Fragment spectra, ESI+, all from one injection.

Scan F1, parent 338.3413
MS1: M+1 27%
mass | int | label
81.071 | 18 | C6H9+
83.086 | 28 | C6H11+
85.102 | 8 | C6H13+
88.113 | 70 | C5H14N+
95.086 | 26 | C7H11+
97.065 | 9 | C6H9O+
97.102 | 30 | C7H13+
100.076 | 10 | C5H10NO+
109.102 | 13 | C8H13+
111.081 | 9 | C7H11O+
111.117 | 19 | C8H15+
114.092 | 17 | C6H12NO+
121.102 | 16 | C9H13+
123.117 | 8 | C9H15+
128.107 | 15 | C7H14NO+
135.117 | 19 | C10H15+
137.133 | 8 | C10H17+
149.133 | 15 | C11H17+
163.148 | 7 | 
303.305 | 27 | 
321.316 | 37 | C22H41O+
338.342 | 100 | precursor
Call: C22H44NO+; most likely C22H43NO as [M+H]+. No structure assigned. Class: Fatty Acyls. Estimated probability 0.94. Elutes at 15.8 min. CE 25.

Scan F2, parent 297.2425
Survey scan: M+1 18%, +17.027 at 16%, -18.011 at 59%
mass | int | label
79.055 | 12 | C6H7+
81.071 | 22 | C6H9+
83.086 | 14 | C6H11+
95.086 | 30 | C7H11+
97.065 | 11 | C6H9O+
107.086 | 12 | C8H11+
112.117 | 10 | 
121.101 | 24 | C9H13+
123.117 | 12 | C9H15+
125.023 | 11 | 
139.930 | 11 | 
141.128 | 14 | C9H17O+
162.071 | 10 | 
169.159 | 23 | C11H21O+
183.175 | 12 | C12H23O+
230.145 | 17 | 
261.222 | 24 | C18H29O+
279.232 | 100 | 
297.241 | 21 | precursor
Call: Ion formula C18H33O3+; adduct and structure open. Estimated probability 1.00. Elutes at 15.8 min. CE 25.

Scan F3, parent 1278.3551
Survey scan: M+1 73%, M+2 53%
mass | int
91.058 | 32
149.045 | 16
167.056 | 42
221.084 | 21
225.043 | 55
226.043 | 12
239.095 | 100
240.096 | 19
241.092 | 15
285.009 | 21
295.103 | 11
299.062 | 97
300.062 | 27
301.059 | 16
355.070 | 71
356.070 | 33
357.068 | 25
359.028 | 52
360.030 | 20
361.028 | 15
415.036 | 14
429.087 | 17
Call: Likely siloxane background ion. Estimated probability 0.95. Elutes at 15.9 min. CE 25.

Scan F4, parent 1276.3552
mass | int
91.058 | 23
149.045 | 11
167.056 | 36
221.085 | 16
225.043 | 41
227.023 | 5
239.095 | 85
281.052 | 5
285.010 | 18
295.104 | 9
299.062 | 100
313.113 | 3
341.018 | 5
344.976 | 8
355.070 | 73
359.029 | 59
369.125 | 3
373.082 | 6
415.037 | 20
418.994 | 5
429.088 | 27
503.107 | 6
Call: Likely siloxane background ion. Estimated probability 0.95. Elutes at 15.9 min. CE 25.

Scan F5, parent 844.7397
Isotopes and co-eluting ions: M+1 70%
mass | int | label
81.071 | 34 | C6H9+
83.086 | 19 | C6H11+
95.086 | 54 | C7H11+
97.102 | 17 | C7H13+
105.070 | 16 | C8H9+
109.102 | 27 | C8H13+
119.086 | 17 | C9H11+
121.102 | 24 | C9H13+
123.117 | 36 | C9H15+
133.101 | 16 | C10H13+
184.075 | 15 | C9H12O4+•
203.180 | 29 | C15H23+
215.179 | 17 | 
233.190 | 25 | 
269.227 | 20 | C20H29+
285.242 | 21 | 
287.236 | 16 | 
313.275 | 27 | C19H37O3+
523.470 | 100 | 
571.474 | 50 | C37H63O4+
577.519 | 97 | 
599.508 | 16 | C39H67O4+
Call: Ion formula C53H98NO6+; adduct and structure open. Estimated probability 0.99. Elutes at 15.9 min. CE 25.

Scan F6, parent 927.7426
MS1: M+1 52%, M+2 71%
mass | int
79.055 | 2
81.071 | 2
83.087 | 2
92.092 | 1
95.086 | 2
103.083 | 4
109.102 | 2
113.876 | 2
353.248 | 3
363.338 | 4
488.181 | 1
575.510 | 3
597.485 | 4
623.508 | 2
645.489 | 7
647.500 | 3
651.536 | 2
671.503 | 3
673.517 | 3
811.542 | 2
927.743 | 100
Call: C59H100NaO6+; most likely C59H100O6 as [M+Na]+. No structure assigned. Elutes at 15.9 min. CE 25.

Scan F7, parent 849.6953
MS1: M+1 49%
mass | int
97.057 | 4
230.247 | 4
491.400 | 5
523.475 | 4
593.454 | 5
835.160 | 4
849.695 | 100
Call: Tentative composition C53H94NaO6+. A better scan would help confirm this. Elutes at 15.9 min. CE 25.

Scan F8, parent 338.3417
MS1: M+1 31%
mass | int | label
81.071 | 17 | C6H9+
83.086 | 41 | C6H11+
85.102 | 10 | C6H13+
88.113 | 90 | C5H14N+
95.086 | 20 | C7H11+
97.102 | 34 | C7H13+
100.076 | 12 | C5H10NO+
109.102 | 19 | C8H13+
111.081 | 13 | C7H11O+
111.118 | 24 | C8H15+
114.092 | 15 | C6H12NO+
121.101 | 16 | C9H13+
123.118 | 12 | C9H15+
125.096 | 12 | C8H13O+
125.133 | 12 | C9H17+
128.108 | 17 | C7H14NO+
135.117 | 23 | C10H15+
142.122 | 11 | C8H16NO+
149.133 | 18 | C11H17+
303.304 | 31 | 
321.315 | 37 | 
338.342 | 100 | precursor
Call: C22H44NO+; most likely C22H43NO as [M+H]+. No structure assigned. Estimated probability 0.93. Elutes at 15.9 min. CE 25.

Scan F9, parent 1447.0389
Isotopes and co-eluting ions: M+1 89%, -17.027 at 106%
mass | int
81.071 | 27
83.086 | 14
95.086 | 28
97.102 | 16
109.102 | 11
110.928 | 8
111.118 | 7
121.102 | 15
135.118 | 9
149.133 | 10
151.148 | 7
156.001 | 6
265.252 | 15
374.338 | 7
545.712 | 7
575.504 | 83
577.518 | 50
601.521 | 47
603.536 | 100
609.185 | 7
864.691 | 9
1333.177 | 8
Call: C79H150NO17P2+; most likely C79H146O17P2 as [M+NH4]+. No structure assigned. Some main peaks are unassigned, so the spectrum may be mixed. Elutes at 15.9 min. CE 25.

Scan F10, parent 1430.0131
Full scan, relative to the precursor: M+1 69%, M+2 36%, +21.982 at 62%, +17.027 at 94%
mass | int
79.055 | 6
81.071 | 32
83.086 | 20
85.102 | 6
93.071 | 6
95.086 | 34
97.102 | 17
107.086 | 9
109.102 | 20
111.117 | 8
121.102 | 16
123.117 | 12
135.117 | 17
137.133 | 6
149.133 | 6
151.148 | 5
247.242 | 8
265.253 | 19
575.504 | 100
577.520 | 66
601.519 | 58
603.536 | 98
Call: Ion formula C79H147O17P2+; adduct and structure open. Some main peaks are unassigned, so the spectrum may be mixed. Elutes at 15.9 min. CE 25.

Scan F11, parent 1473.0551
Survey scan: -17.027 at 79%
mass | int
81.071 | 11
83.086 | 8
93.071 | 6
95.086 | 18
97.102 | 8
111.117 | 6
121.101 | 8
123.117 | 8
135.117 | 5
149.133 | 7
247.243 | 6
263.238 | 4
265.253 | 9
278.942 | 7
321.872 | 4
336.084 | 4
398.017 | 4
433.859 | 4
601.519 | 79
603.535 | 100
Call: Ion formula C81H152NO17P2+; adduct and structure open. Some main peaks are unassigned, so the spectrum may be mixed. Elutes at 15.9 min. CE 25.

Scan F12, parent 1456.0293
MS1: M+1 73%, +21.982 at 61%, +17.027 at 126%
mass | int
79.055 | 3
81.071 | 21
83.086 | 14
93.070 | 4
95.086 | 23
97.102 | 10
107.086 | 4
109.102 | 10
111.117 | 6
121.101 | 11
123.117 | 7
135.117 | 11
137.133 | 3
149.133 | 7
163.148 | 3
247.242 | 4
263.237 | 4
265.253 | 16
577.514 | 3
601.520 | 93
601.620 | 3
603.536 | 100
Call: Ion formula C81H149O17P2+; adduct and structure open. Some main peaks are unassigned, so the spectrum may be mixed. Elutes at 15.9 min. CE 25.

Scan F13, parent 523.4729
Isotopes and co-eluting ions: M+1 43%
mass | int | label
75.992 | 6 | 
81.071 | 29 | C6H9+
83.086 | 17 | C6H11+
85.102 | 27 | C6H13+
86.898 | 6 | 
95.086 | 40 | C7H11+
97.102 | 14 | C7H13+
103.868 | 6 | 
109.102 | 22 | C8H13+
111.118 | 7 | C8H15+
123.117 | 18 | C9H15+
190.154 | 6 | 
211.206 | 17 | C14H27O+
230.189 | 7 | 
239.237 | 10 | C16H31O+
358.195 | 7 | 
523.474 | 100 | precursor
Call: Tentative composition C33H63O4+. Estimated probability 0.66. Elutes at 15.9 min. CE 25.

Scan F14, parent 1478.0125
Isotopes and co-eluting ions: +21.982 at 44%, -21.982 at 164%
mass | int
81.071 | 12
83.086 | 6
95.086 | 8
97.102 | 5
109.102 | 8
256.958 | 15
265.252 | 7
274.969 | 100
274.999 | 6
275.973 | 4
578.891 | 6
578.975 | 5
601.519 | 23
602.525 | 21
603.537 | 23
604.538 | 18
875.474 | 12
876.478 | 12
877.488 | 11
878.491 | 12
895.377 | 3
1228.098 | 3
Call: Tentative composition C81H148NaO17P2+. A better scan would help confirm this. Some main peaks are unassigned, so the spectrum may be mixed. Elutes at 15.9 min. CE 25.

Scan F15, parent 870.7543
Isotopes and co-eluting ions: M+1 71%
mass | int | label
81.071 | 23 | C6H9+
83.086 | 12 | C6H11+
85.102 | 13 | C6H13+
91.055 | 11 | C7H7+
93.070 | 10 | C7H9+
95.086 | 28 | C7H11+
97.102 | 13 | C7H13+
105.070 | 11 | C8H9+
109.102 | 21 | C8H13+
119.086 | 13 | C9H11+
123.117 | 11 | C9H15+
131.086 | 10 | C10H11+
133.101 | 11 | C10H13+
145.102 | 10 | C11H13+
201.164 | 20 | C15H21+
239.237 | 14 | C16H31O+
267.210 | 11 | 
285.220 | 13 | 
313.274 | 36 | 
549.487 | 15 | 
551.503 | 100 | 
597.486 | 31 | 
Call: Ion formula C55H100NO6+; adduct and structure open. Estimated probability 1.00. Elutes at 16.0 min. CE 25.

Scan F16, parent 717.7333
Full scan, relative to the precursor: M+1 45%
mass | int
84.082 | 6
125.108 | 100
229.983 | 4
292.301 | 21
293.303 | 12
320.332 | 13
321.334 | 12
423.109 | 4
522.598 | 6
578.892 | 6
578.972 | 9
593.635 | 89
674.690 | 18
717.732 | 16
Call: Small ions: 125.108 C7H13N2+, 84.082 C5H10N+. Elutes at 16.0 min. CE 25.

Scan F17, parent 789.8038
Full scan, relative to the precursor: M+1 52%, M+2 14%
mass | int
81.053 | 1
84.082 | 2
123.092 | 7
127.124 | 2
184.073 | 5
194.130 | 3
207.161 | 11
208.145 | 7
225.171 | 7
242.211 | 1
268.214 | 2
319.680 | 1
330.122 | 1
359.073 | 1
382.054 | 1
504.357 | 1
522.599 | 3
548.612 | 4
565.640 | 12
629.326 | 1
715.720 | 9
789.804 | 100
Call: Small ions: 127.124 C7H15N2+, 123.092 C7H11N2+, 84.082 C5H10N+. Elutes at 16.0 min. CE 25.

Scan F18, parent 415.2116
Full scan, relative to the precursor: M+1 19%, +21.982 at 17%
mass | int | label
119.086 | 100 | C9H11+
Call: Tentative composition C24H31O6+. Estimated probability 0.52. Elutes at 16.0 min. CE 25.
Possible structures for C24H32O7 [M+H-H2O]+ (probability): Schizandrin, COc1cc2c(c(OC)c1OC)-c1c(cc(OC)c(OC)c1OC)CC(C)(O)C(C)C2: 0.30 | not listed: 0.70

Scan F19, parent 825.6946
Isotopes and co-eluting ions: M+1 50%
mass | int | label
81.071 | 1 | C6H9+
83.086 | 1 | C6H11+
85.102 | 1 | C6H13+
95.086 | 2 | C7H11+
109.102 | 2 | C8H13+
121.102 | 2 | C9H13+
135.117 | 1 | C10H15+
139.122 | 1 | 
184.076 | 1 | 
237.222 | 1 | C16H29O+
407.111 | 1 | 
521.456 | 1 | C31H62NaO4+
543.437 | 2 | 
545.459 | 2 | C35H61O4+
547.476 | 3 | C35H63O4+
549.486 | 5 | 
569.454 | 7 | 
571.472 | 7 | C35H64NaO4+
575.509 | 1 | 
597.488 | 3 | C37H66NaO4+
599.503 | 1 | C37H68NaO4+
825.695 | 100 | precursor
Call: Tentative composition C51H94NaO6+. Elutes at 16.0 min. CE 25.

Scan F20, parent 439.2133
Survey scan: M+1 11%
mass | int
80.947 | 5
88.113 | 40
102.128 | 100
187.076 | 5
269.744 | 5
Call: Small ions: 102.128 C6H16N+, 88.113 C5H14N+. Formula candidates: C27H27N4O2+ (81% of fragment height). Elutes at 16.0 min. CE 25.

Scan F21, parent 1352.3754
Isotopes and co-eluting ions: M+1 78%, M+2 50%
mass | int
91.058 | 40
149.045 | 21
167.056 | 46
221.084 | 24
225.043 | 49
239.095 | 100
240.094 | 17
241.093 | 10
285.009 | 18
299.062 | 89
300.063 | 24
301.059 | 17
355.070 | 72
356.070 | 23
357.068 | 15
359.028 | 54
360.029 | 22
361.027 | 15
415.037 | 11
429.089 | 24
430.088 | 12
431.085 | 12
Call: Likely siloxane background ion. Estimated probability 0.95. Elutes at 16.1 min. CE 25.

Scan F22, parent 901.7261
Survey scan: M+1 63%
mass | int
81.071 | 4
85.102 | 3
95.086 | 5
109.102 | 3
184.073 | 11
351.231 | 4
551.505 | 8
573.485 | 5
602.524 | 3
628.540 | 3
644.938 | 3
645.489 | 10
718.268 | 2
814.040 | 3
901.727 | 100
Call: Small ions: 95.086 C7H11+, 81.071 C6H9+. Elutes at 16.1 min. CE 25.

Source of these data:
Acquired on: Thermo Q Exactive Orbitrap
Method: positive ion mode
Run type: pooled QC
Sample metadata: material: Renal cancer cells (RCC4); chromatography: Reversed phase; ACQUITY UPLC CSH C18 (150 x 2.1mm,1.7um); sample source: Renal cancer cells (RCC4) Factor Value[Ion
Data set: Targeted Lipidomic Profiling of STBD1 Knockdown in Clear Cell Renal Carcinoma Cells
